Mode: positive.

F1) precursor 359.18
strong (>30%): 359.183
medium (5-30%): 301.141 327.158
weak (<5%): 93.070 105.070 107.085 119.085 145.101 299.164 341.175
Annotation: Small ions: 119.085 C9H11+, 107.085 C8H11+, 105.070 C8H9+, 93.070 C7H9+. tR 9.4 min.

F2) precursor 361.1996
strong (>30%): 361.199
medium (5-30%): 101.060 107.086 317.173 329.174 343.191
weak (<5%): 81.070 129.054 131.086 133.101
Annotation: Small ions: 131.086 C10H11+, 129.054 C6H9O3+, 107.086 C8H11+, 101.060 C5H9O2+, 81.070 C6H9+. tR 9.3 min.

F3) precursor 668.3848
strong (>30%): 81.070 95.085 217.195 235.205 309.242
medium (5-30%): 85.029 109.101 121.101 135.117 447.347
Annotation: Small ions: 135.117 C10H15+, 121.101 C9H13+, 109.101 C8H13+, 95.085 C7H11+, 85.029 C4H5O2+, 81.070 C6H9+. tR 9.3 min.

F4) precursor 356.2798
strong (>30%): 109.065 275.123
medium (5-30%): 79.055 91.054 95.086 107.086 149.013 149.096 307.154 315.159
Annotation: Small ions: 149.096 C10H13O+, 109.065 C7H9O+, 107.086 C8H11+, 95.086 C7H11+, 91.054 C7H7+, 79.055 C6H7+. tR 9.3 min.

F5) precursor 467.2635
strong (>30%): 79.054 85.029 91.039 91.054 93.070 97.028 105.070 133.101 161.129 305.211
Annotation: Small ions: 161.129 C7H17N2O2+, 105.070 C8H9+, 97.028 C5H5O2+, 93.070 C7H9+, 91.054 C7H7+, 91.039 C3H7O3+, 85.029 C4H5O2+, 79.054 C6H7+. Commonly read as 91.054 (benzyl or tropylium), though other structures fit. tR 9.3 min.

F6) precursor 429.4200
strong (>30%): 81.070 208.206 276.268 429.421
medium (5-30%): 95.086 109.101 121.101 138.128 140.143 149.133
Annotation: Small ions: 149.133 C11H17+, 140.143 C9H18N+, 138.128 C9H16N+, 121.101 C9H13+, 109.101 C8H13+, 95.086 C7H11+, 81.070 C6H9+. tR 9.4 min.

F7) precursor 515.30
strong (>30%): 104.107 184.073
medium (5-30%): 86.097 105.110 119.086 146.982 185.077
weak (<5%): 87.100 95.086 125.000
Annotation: Small ions: 119.086 C9H11+, 104.107 C5H14NO+, 86.097 C5H12N+. Commonly read as 104.107 (choline), though other structures fit. tR 9.4 min.

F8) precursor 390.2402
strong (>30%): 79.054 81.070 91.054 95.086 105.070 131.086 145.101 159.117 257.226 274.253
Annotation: Small ions: 159.117 C12H15+, 131.086 C10H11+, 105.070 C8H9+, 95.086 C7H11+, 91.054 C7H7+, 81.070 C6H9+, 79.054 C6H7+. Commonly read as 91.054 (benzyl or tropylium), though other structures fit. tR 9.4 min.

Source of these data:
Source given for the study: environmental samples
MS platform: Q Exactive
Study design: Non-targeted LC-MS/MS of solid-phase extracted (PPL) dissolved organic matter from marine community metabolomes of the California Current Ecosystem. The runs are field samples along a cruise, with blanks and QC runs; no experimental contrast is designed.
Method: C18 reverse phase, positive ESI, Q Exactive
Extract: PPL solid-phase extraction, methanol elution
Latitude and longitude as deposited: 34.85 N, 121.41 W
Material: seawater dissolved organic matter
Data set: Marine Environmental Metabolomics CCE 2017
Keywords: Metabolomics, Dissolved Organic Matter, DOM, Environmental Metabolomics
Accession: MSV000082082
